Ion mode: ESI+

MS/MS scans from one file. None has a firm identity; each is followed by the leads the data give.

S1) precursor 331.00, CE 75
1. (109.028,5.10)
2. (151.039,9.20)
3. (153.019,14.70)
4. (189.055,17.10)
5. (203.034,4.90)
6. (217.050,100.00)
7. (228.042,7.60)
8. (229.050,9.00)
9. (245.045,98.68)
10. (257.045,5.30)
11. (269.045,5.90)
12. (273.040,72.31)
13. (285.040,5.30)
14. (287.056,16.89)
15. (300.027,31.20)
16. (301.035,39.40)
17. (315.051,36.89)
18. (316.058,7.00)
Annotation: Likely metal adduct ion. Estimated probability 0.53.

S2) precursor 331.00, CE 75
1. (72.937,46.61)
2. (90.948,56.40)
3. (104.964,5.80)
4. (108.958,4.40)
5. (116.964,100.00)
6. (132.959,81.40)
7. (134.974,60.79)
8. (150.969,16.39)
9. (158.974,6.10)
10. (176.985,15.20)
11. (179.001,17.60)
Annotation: Likely inorganic or metal-containing ion. Estimated probability 0.80.

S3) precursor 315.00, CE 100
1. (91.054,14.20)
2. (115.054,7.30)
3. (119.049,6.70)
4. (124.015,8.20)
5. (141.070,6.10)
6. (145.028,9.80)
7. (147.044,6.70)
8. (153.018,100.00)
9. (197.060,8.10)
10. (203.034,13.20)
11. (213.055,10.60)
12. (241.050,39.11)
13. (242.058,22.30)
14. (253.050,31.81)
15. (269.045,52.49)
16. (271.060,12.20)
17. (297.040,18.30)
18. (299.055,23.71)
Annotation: Probably not a sample metabolite as such: calcium adduct ion, CaC10H11O9+. Estimated probability 0.60.

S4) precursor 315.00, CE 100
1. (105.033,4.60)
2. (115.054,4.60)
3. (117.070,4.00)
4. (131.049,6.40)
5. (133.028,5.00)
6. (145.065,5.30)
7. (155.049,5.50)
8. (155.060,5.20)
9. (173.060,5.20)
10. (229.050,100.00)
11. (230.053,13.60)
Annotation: Probably not a sample metabolite as such: calcium adduct ion, CaC9H11N2O6S+. Estimated probability 0.56.

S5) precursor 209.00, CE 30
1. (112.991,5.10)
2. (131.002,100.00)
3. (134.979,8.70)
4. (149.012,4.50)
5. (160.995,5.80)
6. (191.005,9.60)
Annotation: Likely metal adduct ion. Estimated probability 0.56.

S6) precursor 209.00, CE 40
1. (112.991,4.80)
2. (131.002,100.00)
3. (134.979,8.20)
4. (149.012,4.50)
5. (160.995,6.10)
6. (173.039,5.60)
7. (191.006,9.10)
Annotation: Likely metal adduct ion. Estimated probability 0.56.

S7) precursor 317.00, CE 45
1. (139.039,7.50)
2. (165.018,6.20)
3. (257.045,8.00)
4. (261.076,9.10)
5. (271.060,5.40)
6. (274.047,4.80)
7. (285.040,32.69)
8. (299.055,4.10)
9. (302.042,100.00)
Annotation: Likely metal adduct ion. Estimated probability 0.62.

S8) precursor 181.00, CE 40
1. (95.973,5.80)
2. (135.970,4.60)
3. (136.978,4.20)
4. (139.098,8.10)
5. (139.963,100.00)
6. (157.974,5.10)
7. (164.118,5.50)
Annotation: Likely metal adduct ion. Estimated probability 0.79.

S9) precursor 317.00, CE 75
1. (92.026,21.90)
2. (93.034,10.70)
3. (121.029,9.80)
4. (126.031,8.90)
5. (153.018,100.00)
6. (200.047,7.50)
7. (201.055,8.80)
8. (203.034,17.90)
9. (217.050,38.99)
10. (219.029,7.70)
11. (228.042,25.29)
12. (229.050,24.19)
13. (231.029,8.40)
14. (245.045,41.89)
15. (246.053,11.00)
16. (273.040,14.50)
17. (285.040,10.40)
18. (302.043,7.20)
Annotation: Likely metal adduct ion. Estimated probability 0.59.

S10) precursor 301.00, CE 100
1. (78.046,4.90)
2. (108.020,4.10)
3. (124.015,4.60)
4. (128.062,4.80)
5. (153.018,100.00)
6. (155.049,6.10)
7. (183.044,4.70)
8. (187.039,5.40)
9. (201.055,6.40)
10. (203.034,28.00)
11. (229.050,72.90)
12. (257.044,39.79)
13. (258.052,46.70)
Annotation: Probably not a sample metabolite as such: calcium adduct ion, CaC11H10O6Na+. Estimated probability 0.62.

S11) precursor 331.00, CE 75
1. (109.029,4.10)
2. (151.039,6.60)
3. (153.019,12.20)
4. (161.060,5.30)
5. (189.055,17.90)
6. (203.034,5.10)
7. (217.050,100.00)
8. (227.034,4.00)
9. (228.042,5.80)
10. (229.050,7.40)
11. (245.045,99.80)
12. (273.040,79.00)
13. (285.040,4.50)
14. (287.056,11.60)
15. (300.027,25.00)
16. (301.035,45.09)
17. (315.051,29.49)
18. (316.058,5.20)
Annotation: Likely metal adduct ion. Estimated probability 0.53.

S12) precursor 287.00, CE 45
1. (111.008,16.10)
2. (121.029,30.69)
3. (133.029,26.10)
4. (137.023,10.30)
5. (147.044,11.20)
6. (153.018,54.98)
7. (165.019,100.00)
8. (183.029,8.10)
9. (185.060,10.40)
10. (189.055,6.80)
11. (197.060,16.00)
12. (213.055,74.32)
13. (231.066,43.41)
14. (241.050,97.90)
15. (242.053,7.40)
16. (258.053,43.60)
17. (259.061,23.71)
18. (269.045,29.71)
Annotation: Probably not a sample metabolite as such: calcium adduct ion, CaC10H12O5Cl+. Estimated probability 0.58.

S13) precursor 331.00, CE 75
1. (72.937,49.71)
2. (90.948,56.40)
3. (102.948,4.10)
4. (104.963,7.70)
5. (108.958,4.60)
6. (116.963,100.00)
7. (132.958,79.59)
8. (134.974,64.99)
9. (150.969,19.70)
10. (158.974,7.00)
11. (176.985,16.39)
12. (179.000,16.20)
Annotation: Likely inorganic or metal-containing ion. Estimated probability 0.80.

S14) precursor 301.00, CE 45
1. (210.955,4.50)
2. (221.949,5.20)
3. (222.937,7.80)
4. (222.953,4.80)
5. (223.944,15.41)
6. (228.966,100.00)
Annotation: Likely inorganic or metal-containing ion. Estimated probability 0.80.

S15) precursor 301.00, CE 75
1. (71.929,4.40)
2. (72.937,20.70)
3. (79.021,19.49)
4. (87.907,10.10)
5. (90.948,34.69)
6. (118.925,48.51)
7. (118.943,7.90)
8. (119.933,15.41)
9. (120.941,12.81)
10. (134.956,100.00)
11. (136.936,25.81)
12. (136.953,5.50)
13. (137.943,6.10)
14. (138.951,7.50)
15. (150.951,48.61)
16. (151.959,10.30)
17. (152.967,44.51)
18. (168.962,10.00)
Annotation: Likely inorganic or metal-containing ion. Estimated probability 0.80.
